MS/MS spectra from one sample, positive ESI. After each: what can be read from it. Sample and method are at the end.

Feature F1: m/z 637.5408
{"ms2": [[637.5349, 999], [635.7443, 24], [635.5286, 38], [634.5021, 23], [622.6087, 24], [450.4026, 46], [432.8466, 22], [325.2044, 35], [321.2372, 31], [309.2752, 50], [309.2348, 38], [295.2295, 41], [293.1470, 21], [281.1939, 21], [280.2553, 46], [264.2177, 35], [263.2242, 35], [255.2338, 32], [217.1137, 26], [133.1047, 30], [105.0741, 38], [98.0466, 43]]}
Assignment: Best ion formula, uncertain: C39H73O6+. This ion alone may not settle the call. Elutes at 585 s.

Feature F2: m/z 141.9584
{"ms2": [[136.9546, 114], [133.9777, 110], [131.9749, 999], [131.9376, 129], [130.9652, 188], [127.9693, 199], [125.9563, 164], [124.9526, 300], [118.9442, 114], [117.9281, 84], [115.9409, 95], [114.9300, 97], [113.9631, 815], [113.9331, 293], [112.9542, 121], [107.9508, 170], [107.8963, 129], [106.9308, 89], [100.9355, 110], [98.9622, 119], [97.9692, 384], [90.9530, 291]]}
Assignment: Reads as inorganic or metal-containing ion. This scan alone may not settle the call. Estimated probability 0.78. Elutes at 599 s.

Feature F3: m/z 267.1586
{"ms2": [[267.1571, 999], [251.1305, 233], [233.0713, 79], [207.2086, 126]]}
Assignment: Ion formula C15H23O4+; adduct and structure open. This scan alone may not settle the call. Estimated probability 0.90. Elutes at 592 s.
Peaks: 251.1305 C14H19O4+ loss of CH4; 267.1571 C15H23O4+ precursor

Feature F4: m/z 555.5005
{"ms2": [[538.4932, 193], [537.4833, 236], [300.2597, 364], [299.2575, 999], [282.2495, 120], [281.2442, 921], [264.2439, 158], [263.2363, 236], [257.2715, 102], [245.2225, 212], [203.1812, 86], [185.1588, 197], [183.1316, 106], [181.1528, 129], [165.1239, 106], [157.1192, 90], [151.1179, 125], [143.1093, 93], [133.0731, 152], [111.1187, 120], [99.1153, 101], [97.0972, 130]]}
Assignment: Best ion formula, uncertain: C34H67O5+. This scan alone may not settle the call. Much of the strong signal is not assigned to this ion. Elutes at 573 s.

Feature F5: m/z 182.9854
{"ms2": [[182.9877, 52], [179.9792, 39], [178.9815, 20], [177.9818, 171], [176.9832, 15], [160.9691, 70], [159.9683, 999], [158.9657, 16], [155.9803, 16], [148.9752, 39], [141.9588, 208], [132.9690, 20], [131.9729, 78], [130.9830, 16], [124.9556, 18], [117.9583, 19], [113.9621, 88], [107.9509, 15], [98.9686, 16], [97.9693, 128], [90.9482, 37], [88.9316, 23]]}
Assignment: Reads as inorganic or metal-containing ion. Estimated probability 0.80. Elutes at 599 s.

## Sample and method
Species: Homo sapiens
Acquired on: maXis
Study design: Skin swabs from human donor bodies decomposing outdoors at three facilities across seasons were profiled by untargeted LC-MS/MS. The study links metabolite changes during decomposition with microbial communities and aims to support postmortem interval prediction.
Extract: 80% methanol
Clinical group: deceased
Method: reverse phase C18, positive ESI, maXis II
Material: skin swab
Treatment: decomposition of donor body outdoors
Dataset: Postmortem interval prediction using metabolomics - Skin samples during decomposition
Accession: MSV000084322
